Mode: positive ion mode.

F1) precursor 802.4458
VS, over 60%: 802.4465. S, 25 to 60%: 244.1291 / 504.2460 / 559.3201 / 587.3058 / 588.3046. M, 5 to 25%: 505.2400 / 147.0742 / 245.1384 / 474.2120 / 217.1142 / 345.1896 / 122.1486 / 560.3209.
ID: C38H60N9O10+; most likely C38H59N9O10 as [M+H]+. No structure assigned. Class: Carboxylic acids and derivatives. A better scan would help confirm this. Observed at 3.0 min.
Candidates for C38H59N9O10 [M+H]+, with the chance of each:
- CC(NC(=O)C(N)CCCCN)C(=O)NC(C(=O)N1CCCC1C(=O)NC(Cc1ccc(O)cc1)C(=O)N1CCCC1C(=O)NC(CCC(N)=O)C(=O)O)C(C)C (0.42)
- CC(N)C(=O)NC(CCCCN)C(=O)NC(C(=O)N1CCCC1C(=O)NC(Cc1ccc(O)cc1)C(=O)N1CCCC1C(=O)NC(CCC(N)=O)C(=O)O)C(C)C (in silico) (0.03)
- none of these (0.55)

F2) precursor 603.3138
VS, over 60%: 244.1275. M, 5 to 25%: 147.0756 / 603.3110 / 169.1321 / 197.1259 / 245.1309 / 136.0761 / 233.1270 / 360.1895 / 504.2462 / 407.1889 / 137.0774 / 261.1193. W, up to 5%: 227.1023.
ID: [M+H]+ of C29H42N6O8; probably CC(C)C(N)C(=O)N1CCCC1C(=O)NC(Cc1ccc(O)cc1)C(=O)N1CCCC1C(=O)NC(CCC(N)=O)C(=O)O or a near isomer. Observed at 3.1 min.
Assigned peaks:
- 136.0761 C8H10NO+
- 147.0756 C5H11N2O3+
- 169.1321 C9H17N2O+
- 233.1270 C13H17N2O2+
- 244.1275 C10H18N3O4+
- 261.1193 C9H17N4O5+
- 603.3110 C29H43N6O8+ (precursor)
Candidates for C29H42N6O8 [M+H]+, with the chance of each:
- CC(C)C(N)C(=O)N1CCCC1C(=O)NC(Cc1ccc(O)cc1)C(=O)N1CCCC1C(=O)NC(CCC(N)=O)C(=O)O (0.75)
- none of these (0.25)

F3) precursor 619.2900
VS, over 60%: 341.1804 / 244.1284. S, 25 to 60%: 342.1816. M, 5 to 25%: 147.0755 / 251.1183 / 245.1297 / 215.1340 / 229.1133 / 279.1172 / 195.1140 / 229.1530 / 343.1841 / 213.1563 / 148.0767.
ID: C29H43N6O7S+; most likely C29H42N6O7S as [M+H]+. No structure assigned. Class: Polypeptides. Observed at 3.5 min.
Assigned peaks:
- 147.0755 C5H11N2O3+
- 229.1133 C5H17N4O6+
- 229.1530 C11H21N2O3+
- 244.1284 C10H18N3O4+
Candidates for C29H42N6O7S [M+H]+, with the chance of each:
- CSCCC(N)C(=O)NC(Cc1ccccc1)C(=O)N1CCCC1C(=O)N1CCCC1C(=O)NC(CCC(N)=O)C(=O)O (in silico) (0.16)
- CSCCC(NC(=O)C(N)Cc1ccccc1)C(=O)N1CCCC1C(=O)N1CCCC1C(=O)NC(CCC(N)=O)C(=O)O (in silico) (0.04)
- none of these (0.80)

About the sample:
Sample origin: Pseudomonas aeruginosa
Instrument: maXis
Preparation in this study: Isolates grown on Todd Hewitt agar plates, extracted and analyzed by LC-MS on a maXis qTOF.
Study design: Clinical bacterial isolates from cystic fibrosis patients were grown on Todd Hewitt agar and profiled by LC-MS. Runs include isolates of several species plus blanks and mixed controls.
Medium: Todd Hewitt agar
Material: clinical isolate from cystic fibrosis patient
Dataset: CF Strains Todd Hewitt Agar
Tags: Cystic fibrosis, bacterial isolates
